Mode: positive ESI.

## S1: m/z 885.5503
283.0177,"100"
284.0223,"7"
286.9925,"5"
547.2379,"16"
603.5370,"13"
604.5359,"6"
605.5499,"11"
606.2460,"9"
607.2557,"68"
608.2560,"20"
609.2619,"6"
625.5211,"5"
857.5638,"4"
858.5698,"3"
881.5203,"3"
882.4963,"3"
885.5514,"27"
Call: Likely formula C45H83O13P ([M+Na]+, ion C45H83NaO13P+). tR 10.1 min.

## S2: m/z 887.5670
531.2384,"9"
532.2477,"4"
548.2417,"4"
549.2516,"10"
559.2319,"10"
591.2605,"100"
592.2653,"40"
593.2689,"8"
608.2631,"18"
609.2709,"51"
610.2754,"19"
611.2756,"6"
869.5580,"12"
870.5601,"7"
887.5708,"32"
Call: Best ion formula, uncertain: C55H75N4O6+. This spectrum alone may not be enough to confirm it. Confidence 0.62. tR 11.4 min.
Possible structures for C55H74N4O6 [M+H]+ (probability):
  Bacteriochlorophyll B, CC=C1c2cc3[nH]c4c(c3C)C(=O)C(C(=O)OC)c4c3nc(cc4[nH]c(cc(n2)C1C)c(C(C)=O)c4C)C(C)C3CCC(=O)OCC=C(C)CCCC(C)CCCC(C)CCCC(C)C: 10%
  C=Cc1c2[nH]c(c1C)C=C1NC(=C3c4[nH]c(c(C)c4C(=O)C3C(=O)OC)C=c3[nH]c(c(C=O)c3CC)=C2)C(CCC(=O)OCC=C(C)CCCC(C)CCCC(C)CCCC(C)C)C1C: 3%
  not listed: 87%
Fragment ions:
  m/z 531.2384 C33H31N4O3+
  m/z 549.2516 C35H35NO5+•
  m/z 559.2319 C34H31N4O4+
  m/z 591.2605 C35H35N4O5+
  m/z 608.2631 C35H36N4O6+•
  m/z 609.2709 C35H37N4O6+
  m/z 869.5580 C55H73N4O5+
  m/z 887.5708 precursor

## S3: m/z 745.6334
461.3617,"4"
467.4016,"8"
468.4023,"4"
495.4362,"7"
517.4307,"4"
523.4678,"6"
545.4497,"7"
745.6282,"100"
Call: Best ion formula, uncertain: C45H86NaO6+. tR 12.8 min.

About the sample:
Mass spectrometer: maXis
Run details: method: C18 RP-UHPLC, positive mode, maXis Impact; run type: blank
Dataset: GFOP - Food - Plate23 candy complex
Tags: Global FoodOmics, GFOP, food, candy, complex foods, metabolome
Repository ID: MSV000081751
